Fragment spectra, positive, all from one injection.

{"spectrum_id": "F1", "prec_mz": 315.1245, "mz": [77.0390,105.0335,106.0357,149.0601,150.0651,165.0881,181.0778,209.0082,279.1953,279.2362,280.2649,298.2733], "i": [4,36,5,100,5,4,4,4,4,3,16,10], "ann": ["","C7H5O+","","C9H9O2+","","","","","","","",""]}
Result: Likely Diethylene glycol dibenzoate, O=C(OCCOCCOC(=O)c1ccccc1)c1ccccc1 or a close isomer (C18H18O5, [M+H]+). Estimated probability 0.83. Retention 254 s.
Chance of each structure for C18H18O5 [M+H]+: Diethylene glycol dibenzoate, O=C(OCCOCCOC(=O)c1ccccc1)c1ccccc1 (0.43); something else (0.57)

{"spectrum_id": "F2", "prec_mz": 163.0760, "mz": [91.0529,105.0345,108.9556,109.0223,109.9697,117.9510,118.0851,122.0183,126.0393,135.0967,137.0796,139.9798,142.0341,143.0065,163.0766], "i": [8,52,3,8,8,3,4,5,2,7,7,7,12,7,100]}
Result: Likely formula C10H10O2 ([M+H]+, ion C10H11O2+). Retention 251 s.

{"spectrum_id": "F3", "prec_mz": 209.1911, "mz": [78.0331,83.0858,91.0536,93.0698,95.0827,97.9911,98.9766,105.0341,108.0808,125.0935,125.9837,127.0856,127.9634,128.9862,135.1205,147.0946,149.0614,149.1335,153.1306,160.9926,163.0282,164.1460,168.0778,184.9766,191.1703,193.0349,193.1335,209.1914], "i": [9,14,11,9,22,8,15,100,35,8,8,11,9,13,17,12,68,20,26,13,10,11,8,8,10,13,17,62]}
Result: Ion formula C14H25O+; adduct and structure open. This scan alone may not settle the call. Some main peaks are unassigned, so the spectrum may be mixed. Retention 260 s.

{"spectrum_id": "F4", "prec_mz": 211.0975, "mz": [75.0442,94.0677,97.9427,101.9482,105.0345,106.0387,115.0657,128.9808,137.0637,138.0559,142.9817,149.0594,149.1804,150.0752,153.0990,153.9584,165.0215,166.0785,168.0134,168.0773,175.1490], "i": [9,6,8,7,49,4,7,9,11,9,5,100,8,8,8,10,7,9,7,6,6], "ann": ["C3H7O2+","","","","C7H5O+","","","","","","","C9H9O2+","","","","","","","","",""]}
Result: Likely formula C11H14O4 ([M+H]+, ion C11H15O4+). Estimated probability 0.77. Retention 263 s.
Chance of each structure for C11H14O4 [M+H]+: 2-(2-Hydroxyethoxy)ethyl benzoate, O=C(OCCOCCO)c1ccccc1 (0.44); 2-(methoxymethoxy)ethyl benzoate, COCOCCOC(=O)c1ccccc1 (0.19); something else (0.37)

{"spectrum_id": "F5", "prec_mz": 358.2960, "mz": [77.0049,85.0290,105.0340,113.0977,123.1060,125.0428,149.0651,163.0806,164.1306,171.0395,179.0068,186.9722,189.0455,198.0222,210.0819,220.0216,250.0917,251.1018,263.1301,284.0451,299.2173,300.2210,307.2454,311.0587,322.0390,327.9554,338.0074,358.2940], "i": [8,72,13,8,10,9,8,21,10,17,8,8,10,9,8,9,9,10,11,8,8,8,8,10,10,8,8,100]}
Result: Ion formula C20H40NO4+; adduct and structure open. This scan alone may not settle the call. Retention 261 s.

{"spectrum_id": "F6", "prec_mz": 332.1505, "mz": [80.9472,81.0725,105.0349,111.0794,113.0254,120.9822,149.0607,150.0650,159.0803,161.1334,167.0754,171.1035,175.0327,177.1664,184.0085,184.9261,189.1114,205.0387,210.9292,213.0244,215.0276,217.1199,220.0923,231.0577,248.1481,265.1355,292.0349,330.2117], "i": [4,6,31,3,6,4,100,22,3,4,3,3,4,4,4,3,6,3,3,4,7,6,3,4,4,4,3,4], "ann": ["","","C7H5O+","","","","C9H9O2+","","","","","","","","","","","","","","","","","","","","",""]}
Result: Ion formula C18H22NO5+; adduct and structure open. This scan alone may not settle the call. Estimated probability 0.95. Retention 257 s.

{"spectrum_id": "F7", "prec_mz": 332.1505, "mz": [81.0692,97.0291,99.0780,105.0334,127.0746,139.1194,149.0608,150.0627,150.0912,155.1429,195.0525,197.0791,203.0739,205.0923,215.9612,228.1526,236.1594,236.2096,253.2203,288.0190,293.0354,297.1681], "i": [7,3,3,14,4,3,100,15,4,4,3,5,3,5,3,5,4,4,3,3,5,3], "ann": ["C6H9+","","","C7H5O+","","","C9H9O2+","","","","","","","","","","","","","","",""]}
Result: Tentative composition C18H22NO5+. Estimated probability 0.88. Retention 262 s.

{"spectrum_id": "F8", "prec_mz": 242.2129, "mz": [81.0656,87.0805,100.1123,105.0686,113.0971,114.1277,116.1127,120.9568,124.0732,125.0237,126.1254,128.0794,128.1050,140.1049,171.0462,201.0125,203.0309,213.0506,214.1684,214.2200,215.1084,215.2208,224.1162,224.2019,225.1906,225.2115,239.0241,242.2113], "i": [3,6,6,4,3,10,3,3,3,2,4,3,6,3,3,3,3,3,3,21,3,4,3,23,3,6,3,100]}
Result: Likely formula C14H27NO2 ([M+H]+, ion C14H28NO2+). Retention 255 s.

{"spectrum_id": "F9", "prec_mz": 391.2865, "mz": [83.0513,93.0568,99.0001,107.0850,109.0991,121.0942,123.0804,127.0802,137.0691,145.1015,149.0224,156.0919,165.1333,171.1140,173.1343,181.1333,182.0316,185.1337,193.9383,198.1312,208.1419,223.0719,239.1644,319.2353,337.2597,355.2655,356.2668,373.2732], "i": [14,10,10,15,14,11,10,11,9,27,12,18,20,9,17,12,10,13,12,11,10,10,10,10,27,100,13,33], "ann": ["","","","C8H11+","","","C8H11O+","","","C11H13+","","","","","C13H17+","","","C14H17+","","","","","C14H23O3+","","","C24H35O2+","","C24H37O3+"]}
Result: Tentative composition C24H39O4+. Likely class: Steroids and steroid derivatives. Estimated probability 0.58. Retention 256 s.

{"spectrum_id": "F10", "prec_mz": 242.2128, "mz": [83.0477,83.0854,84.0814,93.0702,95.0852,100.1116,112.1117,114.1276,115.1318,116.1081,126.1087,128.1066,129.1077,130.1256,132.0314,160.9997,169.1460,179.0008,181.1201,195.1330,196.2086,213.1938,214.2205,215.2207,224.0848,224.2020,225.2051,242.2134], "i": [1,2,1,2,1,6,2,9,1,2,1,4,3,3,1,2,1,1,1,2,2,1,17,3,2,12,6,100], "ann": ["","C6H11+","C5H10N+","C7H9+","C7H11+","C6H14N+","C7H14N+","C7H16N+","","C6H14NO+","","C7H14NO+","","","","","","","","","","","","","","C14H26NO+","","C14H28NO2+ (precursor)"]}
Result: Tentative composition C14H28NO2+. Estimated probability 0.72. Retention 254 s.

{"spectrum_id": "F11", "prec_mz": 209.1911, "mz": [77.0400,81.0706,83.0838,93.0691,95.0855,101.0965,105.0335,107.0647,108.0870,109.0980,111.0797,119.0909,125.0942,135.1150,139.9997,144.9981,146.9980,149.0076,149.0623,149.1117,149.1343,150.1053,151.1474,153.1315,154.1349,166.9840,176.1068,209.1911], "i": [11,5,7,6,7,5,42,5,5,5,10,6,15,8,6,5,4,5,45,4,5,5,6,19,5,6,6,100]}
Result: Tentative composition C14H25O+. Retention 258 s.

{"spectrum_id": "F12", "prec_mz": 315.1240, "mz": [81.0686,105.0334,109.0993,111.1208,135.1130,149.0600,149.1186,150.0655,160.0760,167.0801,183.0882,207.1023,211.1501,245.0695,255.0639,263.0822,269.0419], "i": [6,32,4,4,4,100,5,12,4,5,3,4,3,3,4,6,4], "ann": ["","C7H5O+","","","","C9H9O2+","","","","","","C12H15O3+","","","","",""]}
Result: Likely Diethylene glycol dibenzoate, O=C(OCCOCCOC(=O)c1ccccc1)c1ccccc1 or a close isomer (C18H18O5, [M+H]+). Estimated probability 0.82. Retention 257 s.
Chance of each structure for C18H18O5 [M+H]+: Diethylene glycol dibenzoate, O=C(OCCOCCOC(=O)c1ccccc1)c1ccccc1 (0.43); something else (0.57)

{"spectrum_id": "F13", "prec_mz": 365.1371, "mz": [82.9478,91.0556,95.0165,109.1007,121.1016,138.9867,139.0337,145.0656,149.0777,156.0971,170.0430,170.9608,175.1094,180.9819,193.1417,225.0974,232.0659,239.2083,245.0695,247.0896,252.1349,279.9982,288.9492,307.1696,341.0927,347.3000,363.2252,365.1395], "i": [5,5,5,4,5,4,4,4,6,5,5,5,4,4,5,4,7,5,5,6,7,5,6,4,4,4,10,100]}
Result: Tentative composition C20H22NaO5+. This scan alone may not settle the call. Retention 262 s.

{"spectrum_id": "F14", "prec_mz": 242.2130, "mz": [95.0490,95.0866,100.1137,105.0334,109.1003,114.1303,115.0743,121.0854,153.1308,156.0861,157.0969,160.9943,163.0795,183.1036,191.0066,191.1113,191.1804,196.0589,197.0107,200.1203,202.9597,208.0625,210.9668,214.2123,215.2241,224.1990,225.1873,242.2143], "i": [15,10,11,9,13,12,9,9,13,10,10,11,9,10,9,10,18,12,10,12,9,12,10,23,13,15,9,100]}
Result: Tentative composition C14H28NO2+. This scan alone may not settle the call. Retention 256 s.

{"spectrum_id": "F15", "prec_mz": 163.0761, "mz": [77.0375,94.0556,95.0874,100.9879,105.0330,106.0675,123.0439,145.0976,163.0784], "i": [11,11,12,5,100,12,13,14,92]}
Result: Tentative formulas, best first: C10H11O2+ 0.79. If C10H11O2+: fragments: 123.0439 C7H7O2+, 105.0330 C7H5O+. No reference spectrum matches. Retention 248 s.

{"spectrum_id": "F16", "prec_mz": 575.3436, "mz": [79.0554,97.1015,107.0849,125.0969,135.0827,153.0911,157.1026,171.1016,189.1127,227.1285,228.1321,229.1384,233.0760,245.1384,261.1118,337.1040,365.1432,369.2309,387.2430,388.2477,397.2262,399.2340,415.2401,416.2369,539.3243,540.3216,557.3333,572.4109], "i": [15,53,23,58,27,30,26,19,64,82,21,17,19,16,50,43,42,51,100,28,19,17,59,17,25,16,76,16], "ann": ["C6H7+","C7H13+","","C8H13O+","","C9H13O2+","C12H13+","C9H15O3+","C9H17O4+","C12H19O4+","","","","C12H21O5+","C15H17O4+","","","C20H33O6+","","","C21H33O7+","","","","C29H47O9+","","C29H49O10+",""]}
Result: Tentative composition C29H51O11+. This scan alone may not settle the call. Estimated probability 0.70. Retention 262 s.

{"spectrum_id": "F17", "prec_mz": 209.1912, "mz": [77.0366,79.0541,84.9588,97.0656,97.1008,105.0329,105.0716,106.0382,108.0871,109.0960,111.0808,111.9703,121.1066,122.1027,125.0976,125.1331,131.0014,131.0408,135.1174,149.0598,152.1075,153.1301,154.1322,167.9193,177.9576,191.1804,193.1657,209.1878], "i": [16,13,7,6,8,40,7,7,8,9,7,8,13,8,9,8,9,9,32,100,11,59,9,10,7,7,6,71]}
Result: Precursor loses C4H8 to 153.1301. Small ions: 135.1174 C10H15+, 125.1331 C9H17+, 125.0976 C8H13O+, 97.1008 C7H13+, 97.0656 C6H9O+, 79.0541 C6H7+. No confident formula. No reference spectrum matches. Retention 257 s.

{"spectrum_id": "F18", "prec_mz": 163.0760, "mz": [77.0404,99.0244,99.0638,105.0335,106.0375,107.0487,118.9682,120.0802,122.0180,123.0434,136.0772,141.9842,143.0332,144.9901,145.9276,163.0763], "i": [6,10,8,100,17,8,5,7,7,7,7,5,8,5,8,47], "ann": ["","","","C7H5O+","","C7H7O+","","","","","","","","","","C10H11O2+ (precursor)"]}
Result: Likely formula C10H10O2 ([M+H]+, ion C10H11O2+). Estimated probability 0.85. Retention 252 s.
Chance of each structure for C10H10O2 [M+H]+: 1-(7-methoxycyclohepta-1,3,4,6-tetraen-1-yl)ethanone, COC1=CC=C=CC=C1C(C)=O (0.16); Benzoylacetone, CC(=O)CC(=O)c1ccccc1 (0.12); Allyl benzoate, C=CCOC(=O)c1ccccc1 (0.11); something else (0.61)

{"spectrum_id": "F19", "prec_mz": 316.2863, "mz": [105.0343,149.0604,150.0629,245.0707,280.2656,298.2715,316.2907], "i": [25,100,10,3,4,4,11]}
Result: Ion formula C18H38NO3+; adduct and structure open. This scan alone may not settle the call. Retention 255 s.

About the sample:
Organism: Homo sapiens
MS platform: maXis
Sample: material: stool; treatment: antibiotic use within <6 months; clinical group: vaginal birth; extract: 90% EtOH
Dataset: CMI - UVA Fecal Metabolomics Longitudinal Dataset
